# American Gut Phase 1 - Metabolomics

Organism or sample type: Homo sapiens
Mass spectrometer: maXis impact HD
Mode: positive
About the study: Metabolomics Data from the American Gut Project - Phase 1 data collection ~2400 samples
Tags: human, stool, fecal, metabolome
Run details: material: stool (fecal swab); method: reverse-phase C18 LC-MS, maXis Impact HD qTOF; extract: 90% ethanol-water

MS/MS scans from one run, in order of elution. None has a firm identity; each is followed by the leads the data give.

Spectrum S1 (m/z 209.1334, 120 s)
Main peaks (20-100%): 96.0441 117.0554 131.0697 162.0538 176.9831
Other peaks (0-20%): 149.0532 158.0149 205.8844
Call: No annotation.

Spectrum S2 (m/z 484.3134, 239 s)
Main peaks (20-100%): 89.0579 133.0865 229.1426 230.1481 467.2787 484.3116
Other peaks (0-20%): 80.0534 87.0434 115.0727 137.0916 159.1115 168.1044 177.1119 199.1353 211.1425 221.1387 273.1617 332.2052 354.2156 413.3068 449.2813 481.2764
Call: Low-mass fragments fit 89.0579 C4H9O2+, 87.0434 C4H7O2+. Commonly read as 89.0579 (polyethylene glycol unit), though other structures fit.

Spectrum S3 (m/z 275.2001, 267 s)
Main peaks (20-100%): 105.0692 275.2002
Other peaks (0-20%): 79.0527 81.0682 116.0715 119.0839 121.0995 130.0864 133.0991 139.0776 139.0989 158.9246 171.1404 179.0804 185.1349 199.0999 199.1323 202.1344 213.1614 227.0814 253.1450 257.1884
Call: Composition C18H27O2+; not identified further.

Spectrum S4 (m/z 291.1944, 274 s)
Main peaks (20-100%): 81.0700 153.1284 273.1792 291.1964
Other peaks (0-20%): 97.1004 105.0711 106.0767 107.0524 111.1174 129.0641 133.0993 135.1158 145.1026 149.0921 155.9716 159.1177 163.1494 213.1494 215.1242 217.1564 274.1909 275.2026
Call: Low-mass fragments fit 135.1158 C10H15+, 97.1004 C7H13+, 81.0700 C6H9+.

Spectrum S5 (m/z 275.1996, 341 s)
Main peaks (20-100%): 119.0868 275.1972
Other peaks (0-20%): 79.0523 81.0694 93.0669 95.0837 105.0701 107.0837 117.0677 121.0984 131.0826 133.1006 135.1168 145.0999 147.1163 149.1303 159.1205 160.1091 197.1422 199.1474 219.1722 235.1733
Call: Composition C18H27O2+; not identified further.

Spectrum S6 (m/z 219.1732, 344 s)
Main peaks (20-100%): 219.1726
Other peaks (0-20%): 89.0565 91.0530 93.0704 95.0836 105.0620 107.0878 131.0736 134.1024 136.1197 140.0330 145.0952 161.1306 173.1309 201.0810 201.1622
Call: Composition C15H23O+; not identified further.

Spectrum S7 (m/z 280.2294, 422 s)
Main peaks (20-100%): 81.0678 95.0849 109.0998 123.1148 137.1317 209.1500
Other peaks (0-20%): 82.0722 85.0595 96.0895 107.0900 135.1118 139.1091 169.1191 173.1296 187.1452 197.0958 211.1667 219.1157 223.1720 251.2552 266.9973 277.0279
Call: Not annotated.

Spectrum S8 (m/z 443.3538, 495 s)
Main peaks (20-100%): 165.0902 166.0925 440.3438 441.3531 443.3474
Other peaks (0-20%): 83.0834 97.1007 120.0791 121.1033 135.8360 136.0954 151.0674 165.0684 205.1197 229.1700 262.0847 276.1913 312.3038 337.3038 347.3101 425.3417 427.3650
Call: Best ion formula, uncertain: C29H47O3+. A better scan would help confirm this.

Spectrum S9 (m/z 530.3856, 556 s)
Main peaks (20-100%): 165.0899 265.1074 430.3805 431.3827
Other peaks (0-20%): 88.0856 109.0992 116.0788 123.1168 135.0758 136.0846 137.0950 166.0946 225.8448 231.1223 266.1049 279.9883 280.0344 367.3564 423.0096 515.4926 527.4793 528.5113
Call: Low-mass fragments fit 123.1168 C9H15+, 88.0856 C3H10N3+.
